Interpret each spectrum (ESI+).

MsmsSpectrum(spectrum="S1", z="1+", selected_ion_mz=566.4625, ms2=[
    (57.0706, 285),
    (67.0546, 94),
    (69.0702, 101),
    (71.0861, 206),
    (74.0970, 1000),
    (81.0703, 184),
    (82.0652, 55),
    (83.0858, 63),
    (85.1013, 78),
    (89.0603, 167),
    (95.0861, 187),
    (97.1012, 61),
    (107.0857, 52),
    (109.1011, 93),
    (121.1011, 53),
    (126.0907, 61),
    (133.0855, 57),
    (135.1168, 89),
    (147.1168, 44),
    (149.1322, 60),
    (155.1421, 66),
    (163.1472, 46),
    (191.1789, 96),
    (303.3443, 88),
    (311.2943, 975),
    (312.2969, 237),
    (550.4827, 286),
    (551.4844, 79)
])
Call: Ion formula probably C30H64NO8+. (p = 0.59). RT 643 s.
Peaks: 57.0706 C4H9+; 67.0546 C5H7+; 69.0702 C5H9+; 71.0861 C5H11+; 81.0703 C6H9+; 83.0858 C6H11+; 85.1013 C6H13+; 95.0861 C7H11+; 97.1012 C7H13+; 107.0857 C8H11+; 109.1011 C8H13+; 149.1322 C11H17+; 191.1789 C14H23+; 311.2943 C20H39O2+

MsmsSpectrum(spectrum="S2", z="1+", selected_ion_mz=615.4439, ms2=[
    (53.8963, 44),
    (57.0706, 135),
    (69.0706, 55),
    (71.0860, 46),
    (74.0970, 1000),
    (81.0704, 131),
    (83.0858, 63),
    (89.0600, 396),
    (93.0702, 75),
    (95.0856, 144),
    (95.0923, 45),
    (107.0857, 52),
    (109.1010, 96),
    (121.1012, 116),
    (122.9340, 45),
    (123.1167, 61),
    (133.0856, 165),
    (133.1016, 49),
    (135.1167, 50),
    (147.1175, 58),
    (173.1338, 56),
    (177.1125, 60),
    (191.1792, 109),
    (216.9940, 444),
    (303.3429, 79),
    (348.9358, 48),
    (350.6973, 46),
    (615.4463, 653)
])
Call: Ion formula C32H64NaO9+; adduct and structure open. This ion alone may not settle the call. RT 643 s.

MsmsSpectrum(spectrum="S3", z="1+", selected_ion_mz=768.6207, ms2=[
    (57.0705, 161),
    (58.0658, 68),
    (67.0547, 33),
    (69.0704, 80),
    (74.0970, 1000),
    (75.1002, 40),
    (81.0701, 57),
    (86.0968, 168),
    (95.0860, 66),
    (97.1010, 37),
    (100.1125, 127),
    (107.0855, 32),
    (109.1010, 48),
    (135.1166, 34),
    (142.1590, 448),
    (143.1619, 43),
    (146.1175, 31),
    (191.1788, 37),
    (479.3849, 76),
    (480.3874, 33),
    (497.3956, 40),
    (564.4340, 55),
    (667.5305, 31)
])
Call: Small ions: 142.1590 C9H20N+, 100.1125 C6H14N+, 95.0860 C7H11+, 86.0968 C5H12N+, 81.0701 C6H9+, 74.0970 C4H12N+, 69.0704 C5H9+. Often a marker: 86.0968 (leucine or isoleucine immonium); isomers are possible. No confident formula. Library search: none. RT 643 s.

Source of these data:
Source given for the study: environmental samples
Acquired on: Q Exactive HF
Preparation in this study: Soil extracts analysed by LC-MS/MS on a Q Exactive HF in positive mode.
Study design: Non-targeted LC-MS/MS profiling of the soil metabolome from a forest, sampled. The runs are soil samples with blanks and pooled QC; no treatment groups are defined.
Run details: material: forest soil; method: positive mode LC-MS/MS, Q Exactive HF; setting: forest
Title: Tuebingen Forest Soil Meta-Metabolome
MassIVE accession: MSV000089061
